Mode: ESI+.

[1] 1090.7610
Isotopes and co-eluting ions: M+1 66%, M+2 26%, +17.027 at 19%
[86.0969, 24] = C5H12N+; [100.1126, 57] = C6H14N+; [114.0916, 48] = C6H12NO+; [128.1072, 29] = C7H14NO+; [142.0864, 87] = C7H12NO2+; [156.1021, 55] = C8H14NO2+; [157.0968, 10]; [171.1494, 27] = C9H19N2O+; [182.1180, 9] = C10H16NO2+; [185.1284, 11] = C9H17N2O2+; [199.1443, 75] = C10H19N2O2+; [210.1487, 20]; [214.9436, 28]; [224.1643, 100] = C11H20N4O+•; [228.1351, 26] = C10H18N3O3+; [241.1912, 11] = C13H25N2O2+; [269.1845, 15] = C10H21N8O+; [270.1812, 33]; [298.2128, 39] = C15H28N3O3+; [323.2334, 27] = C18H31N2O3+; [326.2445, 11] = C17H32N3O3+; [341.2184, 29]; [355.2354, 21]; [368.2892, 13]; [397.2799, 31]; [425.3128, 59]; [454.3004, 12] = C17H40N7O7+; [468.3177, 17]; [510.3619, 9]; [524.3862, 17]; [567.3843, 27]; [581.4008, 19]; [637.4654, 13]; [694.4883, 28]; [963.6515, 9] = C49H87N8O11+; [1090.7538, 13] = C55H100N11O11+ precursor
ID: Likely formula C55H99N11O11 ([M+H]+, ion C55H100N11O11+). Estimated probability 0.78. Retention time: 1166 s.
Chance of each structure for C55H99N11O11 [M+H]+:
- CCC1NC(=O)CN(C)C(=O)C(C(C)C)N(C)C(=O)C(CC(C)C)N(C)C(=O)C(CC(C)C)N(C)C(=O)C(C)NC(=O)C(C)NC(=O)C(CC(C)C)N(C)C(=O)C(C(C)C)NC(=O)C(CC(C)C)N(C)C(=O)CN(C)C1=O, p=0.17
- other, p=0.83

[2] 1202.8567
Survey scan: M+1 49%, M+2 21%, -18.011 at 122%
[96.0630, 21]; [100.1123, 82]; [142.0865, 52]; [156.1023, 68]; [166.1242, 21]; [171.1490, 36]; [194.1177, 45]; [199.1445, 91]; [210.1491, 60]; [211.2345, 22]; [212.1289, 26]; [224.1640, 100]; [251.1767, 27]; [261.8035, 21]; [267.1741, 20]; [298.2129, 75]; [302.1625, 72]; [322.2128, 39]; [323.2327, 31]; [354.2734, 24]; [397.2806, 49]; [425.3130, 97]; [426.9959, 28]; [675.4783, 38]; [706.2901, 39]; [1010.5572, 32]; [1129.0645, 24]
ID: Small ions: 156.1023 C8H14NO2+, 142.0865 C7H12NO2+, 100.1123 C6H14N+. Retention time: 1167 s.

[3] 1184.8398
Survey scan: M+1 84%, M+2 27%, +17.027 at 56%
[86.0971, 19] = C5H12N+; [100.1126, 67] = C6H14N+; [114.0917, 24] = C6H12NO+; [128.1073, 40] = C7H14NO+; [138.1274, 18] = C9H16N+; [142.0865, 47] = C7H12NO2+; [156.1021, 74] = C8H14NO2+; [171.1496, 40] = C9H19N2O+; [182.1183, 12] = C10H16NO2+; [194.1178, 29] = C11H16NO2+; [199.1445, 79] = C10H19N2O2+; [210.1490, 46] = C12H20NO2+; [223.1810, 39] = C13H23N2O+; [224.1649, 100] = C13H22NO2+; [251.1761, 49] = C14H23N2O2+; [270.1810, 30] = C11H22N6O2+•; [298.2132, 58] = C15H28N3O3+; [322.2128, 58] = C17H28N3O3+; [323.2340, 48] = C18H31N2O3+; [397.2823, 32]; [425.3118, 77]; [435.2980, 17]; [449.3134, 29]; [456.2422, 15]; [460.1835, 12]; [548.3879, 25]; [661.0746, 14]; [675.4774, 50]; [1184.8359, 32] = C62H110N11O11+ precursor
ID: [M+H]+ of C62H109N11O11; a weak lead is CC=CCC(C)C=C1C(=O)NC(CC)C(=O)N(C)CC(=O)N(C)C(CC(C)C)C(=O)NC(C(C)C)C(=O)N(C)C(CC(C)C)C(=O)NC(C)C(=O)NC(C)C(=O)N(C)C(CC(C)C)C(=O)N(C)C(CC(C)C)C(=O)N(C)C(C(C)C)C(=O)N1C or something close to it. Estimated probability 0.52. Retention time: 1173 s.
Chance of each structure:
- CC=CCC(C)C=C1C(=O)NC(CC)C(=O)N(C)CC(=O)N(C)C(CC(C)C)C(=O)NC(C(C)C)C(=O)N(C)C(CC(C)C)C(=O)NC(C)C(=O)NC(C)C(=O)N(C)C(CC(C)C)C(=O)N(C)C(CC(C)C)C(=O)N(C)C(C(C)C)C(=O)N1C as [M+H]+, p=0.21
- CC=CCC(C)C1CC(C)C2C(=O)N(C)C1C(=O)NC(CC)C(=O)N(C)CC(=O)N(C)C(CC(C)C)C(=O)NC(C(C)C)C(=O)N(C)C(CC(C)C)C(=O)NC(C)C(=O)NC(C)C(=O)N(C)C(CC(C)C)C(=O)N(C)C(CC(C)C)C(=O)N2C as [M+H]+, p=0.05
- Isocyclosporin A, CC=CCC(C)C1OC(=O)C(C(C)C)N(C)C(=O)C(CC(C)C)N(C)C(=O)C(CC(C)C)N(C)C(=O)C(C)NC(=O)C(C)NC(=O)C(CC(C)C)N(C)C(=O)C(C(C)C)NC(=O)C(CC(C)C)N(C)C(=O)CN(C)C(=O)C(CC)NC(=O)C1NC as [M+H-H2O]+, p=0.03
- other, p=0.71

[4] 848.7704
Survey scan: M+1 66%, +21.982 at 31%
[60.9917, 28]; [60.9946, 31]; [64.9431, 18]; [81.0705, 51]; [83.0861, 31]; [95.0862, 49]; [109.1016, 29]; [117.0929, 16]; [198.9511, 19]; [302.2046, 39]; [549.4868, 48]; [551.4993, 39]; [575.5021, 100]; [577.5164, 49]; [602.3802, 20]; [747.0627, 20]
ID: The ion is C53H102NO6+. Retention time: 1174 s.

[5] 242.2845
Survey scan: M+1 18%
[142.1592, 3] = C9H20N+; [184.2060, 1] = C12H26N+ loss of C4H10; [186.2218, 2] = C12H28N+ loss of C4H8; [242.2845, 100] = C16H36N+ precursor
ID: [M]+ of C16H36N; probably Tetrabutylammonium, CCCC[N+](CCCC)(CCCC)CCCC or a near isomer. Likely class: Organonitrogen compounds. Estimated probability 0.88. Retention time: 1176 s.
Chance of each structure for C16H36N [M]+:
- Tetrabutylammonium, CCCC[N+](CCCC)(CCCC)CCCC, p=0.48
- other, p=0.52

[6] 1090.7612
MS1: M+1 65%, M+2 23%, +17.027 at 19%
[86.0970, 20] = C5H12N+; [100.1127, 51] = C6H14N+; [114.0918, 43] = C6H12NO+; [128.1074, 26] = C7H14NO+; [142.0865, 86] = C7H12NO2+; [156.1022, 51] = C8H14NO2+; [157.0976, 9] = C7H13N2O2+; [171.1492, 22] = C9H19N2O+; [182.1185, 8] = C10H16NO2+; [185.1290, 9] = C9H17N2O2+; [199.1445, 65] = C10H19N2O2+; [210.1493, 24] = C12H20NO2+; [214.9233, 20]; [214.9501, 12]; [224.1646, 100] = C13H22NO2+; [228.1349, 21] = C10H18N3O3+; [241.1919, 11] = C13H25N2O2+; [269.1870, 15] = C14H25N2O3+; [270.1823, 26] = C13H24N3O3+; [298.2124, 35]; [323.2338, 26] = C18H31N2O3+; [326.2450, 9] = C17H32N3O3+; [341.2192, 22]; [355.2340, 17]; [368.2905, 13] = C16H34N9O+; [397.2817, 31]; [425.3119, 53]; [454.3040, 13]; [468.3193, 15]; [510.3664, 9]; [524.3818, 14]; [567.3874, 23]; [581.4009, 21]; [637.4657, 11]; [694.4865, 26]; [1090.7461, 12]
ID: Likely formula C55H99N11O11 ([M+H]+, ion C55H100N11O11+). Estimated probability 0.78. Retention time: 1177 s.
Chance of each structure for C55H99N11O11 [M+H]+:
- CCC1NC(=O)CN(C)C(=O)C(C(C)C)N(C)C(=O)C(CC(C)C)N(C)C(=O)C(CC(C)C)N(C)C(=O)C(C)NC(=O)C(C)NC(=O)C(CC(C)C)N(C)C(=O)C(C(C)C)NC(=O)C(CC(C)C)N(C)C(=O)CN(C)C1=O, p=0.17
- other, p=0.83

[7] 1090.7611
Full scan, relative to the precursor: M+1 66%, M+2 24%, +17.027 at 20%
[86.0969, 23] = C5H12N+; [100.1125, 61] = C6H14N+; [114.0916, 52] = C6H12NO+; [128.1072, 24] = C7H14NO+; [142.0863, 93] = C7H12NO2+; [156.1019, 58] = C8H14NO2+; [157.0971, 11] = C7H13N2O2+; [171.1487, 29]; [185.1284, 11] = C9H17N2O2+; [199.1442, 69] = C10H19N2O2+; [210.1488, 28] = C12H20NO2+; [214.9197, 8]; [214.9450, 27]; [224.1643, 100] = C11H20N4O+•; [228.1344, 19] = C10H18N3O3+; [241.1906, 12]; [255.2059, 8]; [269.1860, 13]; [270.1826, 26] = C13H24N3O3+; [284.1963, 9]; [298.2125, 34]; [323.2328, 25]; [326.2430, 10] = C13H28N9O+; [341.2188, 24]; [355.2343, 20]; [368.2906, 15]; [397.2810, 38]; [425.3120, 54]; [454.2997, 12]; [468.3166, 15]; [524.3815, 13]; [567.3815, 22]; [581.4042, 22]; [637.4609, 12]; [694.4897, 27]; [1090.7485, 17]
ID: Likely formula C55H99N11O11 ([M+H]+, ion C55H100N11O11+). Estimated probability 0.78. Retention time: 1189 s.
Chance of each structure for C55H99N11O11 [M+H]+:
- CCC1NC(=O)CN(C)C(=O)C(C(C)C)N(C)C(=O)C(CC(C)C)N(C)C(=O)C(CC(C)C)N(C)C(=O)C(C)NC(=O)C(C)NC(=O)C(CC(C)C)N(C)C(=O)C(C(C)C)NC(=O)C(CC(C)C)N(C)C(=O)CN(C)C1=O, p=0.17
- other, p=0.83

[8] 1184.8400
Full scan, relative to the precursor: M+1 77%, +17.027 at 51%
[100.1124, 79] = C6H14N+; [114.0920, 29] = C6H12NO+; [128.1071, 20] = C7H14NO+; [142.0862, 48] = C7H12NO2+; [156.1022, 82] = C8H14NO2+; [166.1225, 15] = C10H16NO+; [171.1488, 31]; [194.1180, 24] = C11H16NO2+; [199.1444, 86] = C10H19N2O2+; [210.1485, 36] = C10H18N4O+•; [210.1978, 10] = C12H24N3+; [219.9251, 11]; [223.1802, 34] = C11H21N5+•; [224.1647, 100] = C13H22NO2+; [251.1755, 42] = C14H23N2O2+; [269.1842, 14] = C10H21N8O+; [270.1802, 23] = C9H20N9O+; [298.2120, 65]; [302.1623, 33] = C15H20N5O2+; [322.2140, 61] = C17H28N3O3+; [323.2323, 40] = C14H27N8O+; [397.2793, 31]; [425.3141, 63]; [449.3110, 21]; [524.3822, 19]; [548.3807, 24]; [567.3832, 19]; [675.4857, 58]; [1184.8357, 16] = C62H110N11O11+ precursor
ID: [M+H]+ of C62H109N11O11; a weak lead is CC=CCC(C)C=C1C(=O)NC(CC)C(=O)N(C)CC(=O)N(C)C(CC(C)C)C(=O)NC(C(C)C)C(=O)N(C)C(CC(C)C)C(=O)NC(C)C(=O)NC(C)C(=O)N(C)C(CC(C)C)C(=O)N(C)C(CC(C)C)C(=O)N(C)C(C(C)C)C(=O)N1C or something close to it. Estimated probability 0.52. Retention time: 1196 s.
Chance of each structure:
- CC=CCC(C)C=C1C(=O)NC(CC)C(=O)N(C)CC(=O)N(C)C(CC(C)C)C(=O)NC(C(C)C)C(=O)N(C)C(CC(C)C)C(=O)NC(C)C(=O)NC(C)C(=O)N(C)C(CC(C)C)C(=O)N(C)C(CC(C)C)C(=O)N(C)C(C(C)C)C(=O)N1C as [M+H]+, p=0.21
- CC=CCC(C)C1CC(C)C2C(=O)N(C)C1C(=O)NC(CC)C(=O)N(C)CC(=O)N(C)C(CC(C)C)C(=O)NC(C(C)C)C(=O)N(C)C(CC(C)C)C(=O)NC(C)C(=O)NC(C)C(=O)N(C)C(CC(C)C)C(=O)N(C)C(CC(C)C)C(=O)N2C as [M+H]+, p=0.05
- Isocyclosporin A, CC=CCC(C)C1OC(=O)C(C(C)C)N(C)C(=O)C(CC(C)C)N(C)C(=O)C(CC(C)C)N(C)C(=O)C(C)NC(=O)C(C)NC(=O)C(CC(C)C)N(C)C(=O)C(C(C)C)NC(=O)C(CC(C)C)N(C)C(=O)CN(C)C(=O)C(CC)NC(=O)C1NC as [M+H-H2O]+, p=0.03
- other, p=0.71

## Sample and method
Source: Mus musculus
Mass spectrometer: Thermo Q Exactive HF-X Orbitrap
Extract: water/methanol/MTBE liquid-liquid partition
Genotype: p53 K316P mutant
Method: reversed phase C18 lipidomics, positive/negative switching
Material: liver
Strain: C57BL/6J
Sample: chromatography: Reversed phase; Acquity BEH C18 (100 x 2.1mm, 1.7um)
Study: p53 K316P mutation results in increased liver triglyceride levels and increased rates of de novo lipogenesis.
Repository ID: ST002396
